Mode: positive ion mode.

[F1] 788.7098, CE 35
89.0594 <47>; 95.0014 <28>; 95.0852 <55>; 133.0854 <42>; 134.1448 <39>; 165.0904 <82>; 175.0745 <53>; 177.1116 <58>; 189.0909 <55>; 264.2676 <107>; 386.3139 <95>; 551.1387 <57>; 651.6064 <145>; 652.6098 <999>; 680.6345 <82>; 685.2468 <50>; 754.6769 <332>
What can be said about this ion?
Ion formula probably C50H94NO5+. A better scan would help confirm this. Eluted at 11.5 min.

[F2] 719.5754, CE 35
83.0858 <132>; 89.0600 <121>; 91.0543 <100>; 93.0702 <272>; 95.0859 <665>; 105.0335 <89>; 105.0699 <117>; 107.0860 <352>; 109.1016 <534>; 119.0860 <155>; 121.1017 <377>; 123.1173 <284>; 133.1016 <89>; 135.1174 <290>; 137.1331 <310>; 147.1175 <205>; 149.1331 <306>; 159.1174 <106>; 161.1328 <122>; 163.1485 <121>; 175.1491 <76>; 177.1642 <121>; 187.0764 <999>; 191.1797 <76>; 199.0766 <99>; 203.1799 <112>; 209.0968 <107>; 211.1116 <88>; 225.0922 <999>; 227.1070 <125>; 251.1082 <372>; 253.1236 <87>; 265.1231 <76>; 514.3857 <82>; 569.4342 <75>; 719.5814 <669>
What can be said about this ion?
Small ions: 105.0699 C8H9+, 91.0543 C7H7+, 83.0858 C6H11+. Eluted at 11.5 min.

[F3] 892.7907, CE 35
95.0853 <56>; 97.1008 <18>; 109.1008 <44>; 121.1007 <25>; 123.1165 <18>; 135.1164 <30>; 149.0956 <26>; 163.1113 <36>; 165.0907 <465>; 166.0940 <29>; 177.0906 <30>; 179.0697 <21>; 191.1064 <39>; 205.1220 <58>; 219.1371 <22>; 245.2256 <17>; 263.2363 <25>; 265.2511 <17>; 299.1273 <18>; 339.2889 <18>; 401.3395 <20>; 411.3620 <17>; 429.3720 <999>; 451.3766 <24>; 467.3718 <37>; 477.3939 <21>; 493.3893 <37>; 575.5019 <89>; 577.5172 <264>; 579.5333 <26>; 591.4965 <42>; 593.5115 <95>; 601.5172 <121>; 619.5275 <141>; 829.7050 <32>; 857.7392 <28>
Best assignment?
Ion C55H106NO7+, likely [M+NH4]+ of C55H102O7; structure open. Likely class: Glycerolipids. A better scan would help confirm this. Eluted at 11.5 min.

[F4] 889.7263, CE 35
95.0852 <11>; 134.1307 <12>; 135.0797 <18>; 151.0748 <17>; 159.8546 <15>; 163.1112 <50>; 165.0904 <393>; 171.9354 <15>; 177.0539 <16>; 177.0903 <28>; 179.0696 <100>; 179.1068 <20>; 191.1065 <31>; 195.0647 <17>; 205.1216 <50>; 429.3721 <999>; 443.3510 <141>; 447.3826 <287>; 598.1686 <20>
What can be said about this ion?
Ion formula probably C58H97O6+. Eluted at 11.5 min.

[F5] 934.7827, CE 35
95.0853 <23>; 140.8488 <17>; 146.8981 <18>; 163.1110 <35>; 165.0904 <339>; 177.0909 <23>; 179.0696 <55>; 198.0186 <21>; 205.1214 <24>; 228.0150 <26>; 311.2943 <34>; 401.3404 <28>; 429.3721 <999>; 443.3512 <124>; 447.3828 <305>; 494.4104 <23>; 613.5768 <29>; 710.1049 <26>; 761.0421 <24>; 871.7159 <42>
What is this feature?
[M+NH4]+ of C60H100O6; a weak lead is Cc1c(C)c2c(c(C)c1O)CC(CC(=O)OC1Cc3c(C)c(O)c(C)c(C)c3OC1(C)CCCC(C)CCCC(C)CCCC(C)C)C(C)(CCCC(C)CCCC(C)CCCC(C)C)O2 or something close to it. Likely class: Prenol lipids. Eluted at 11.5 min.
Chance of each structure for C60H100O6 [M+NH4]+: Cc1c(C)c2c(c(C)c1O)CC(CC(=O)OC1Cc3c(C)c(O)c(C)c(C)c3OC1(C)CCCC(C)CCCC(C)CCCC(C)C)C(C)(CCCC(C)CCCC(C)CCCC(C)C)O2, p=0.31; other, p=0.69

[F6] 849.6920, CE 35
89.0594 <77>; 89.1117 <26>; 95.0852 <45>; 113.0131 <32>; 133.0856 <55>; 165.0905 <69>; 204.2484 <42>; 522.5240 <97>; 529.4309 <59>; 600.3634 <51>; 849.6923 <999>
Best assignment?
Ion formula probably C53H94NaO6+. A better scan would help confirm this. Eluted at 11.6 min.

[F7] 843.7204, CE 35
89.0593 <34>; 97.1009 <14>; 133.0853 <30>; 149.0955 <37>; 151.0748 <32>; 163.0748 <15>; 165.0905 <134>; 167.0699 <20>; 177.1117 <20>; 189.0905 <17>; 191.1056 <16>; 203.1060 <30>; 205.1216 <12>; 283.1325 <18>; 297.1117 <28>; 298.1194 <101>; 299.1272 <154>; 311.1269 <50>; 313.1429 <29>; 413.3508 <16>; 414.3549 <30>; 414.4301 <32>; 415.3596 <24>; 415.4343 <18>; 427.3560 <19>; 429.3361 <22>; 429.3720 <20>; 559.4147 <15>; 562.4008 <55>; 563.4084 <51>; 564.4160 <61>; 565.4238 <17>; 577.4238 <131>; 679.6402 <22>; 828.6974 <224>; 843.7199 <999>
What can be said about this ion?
Small ions: 167.0699 C9H11O3+, 149.0955 C10H13O+, 97.1009 C7H13+, 89.0593 C4H9O2+. Possible markers: 89.0593 (polyethylene glycol unit). Eluted at 11.6 min.

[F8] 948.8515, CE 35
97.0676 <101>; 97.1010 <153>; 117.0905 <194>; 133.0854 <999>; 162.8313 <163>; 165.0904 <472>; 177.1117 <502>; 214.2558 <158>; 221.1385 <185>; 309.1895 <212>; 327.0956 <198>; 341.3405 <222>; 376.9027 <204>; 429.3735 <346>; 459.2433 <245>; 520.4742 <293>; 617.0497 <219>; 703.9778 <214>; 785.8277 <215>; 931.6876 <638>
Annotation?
Small ions: 117.0905 C6H13O2+, 97.1010 C7H13+. The spectrum may be mixed. Eluted at 11.6 min.

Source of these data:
Organism or sample type: Homo sapiens
Instrument: Obitrap ID-X Tribrid
Study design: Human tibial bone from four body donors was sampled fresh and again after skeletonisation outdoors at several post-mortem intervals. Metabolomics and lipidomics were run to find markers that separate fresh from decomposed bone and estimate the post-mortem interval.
Time: 219 days post-mortem
Material: tibial bone
Clinical group: deceased body donor
Method: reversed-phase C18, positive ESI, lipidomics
Decomposition stage: Skeletonised
Project: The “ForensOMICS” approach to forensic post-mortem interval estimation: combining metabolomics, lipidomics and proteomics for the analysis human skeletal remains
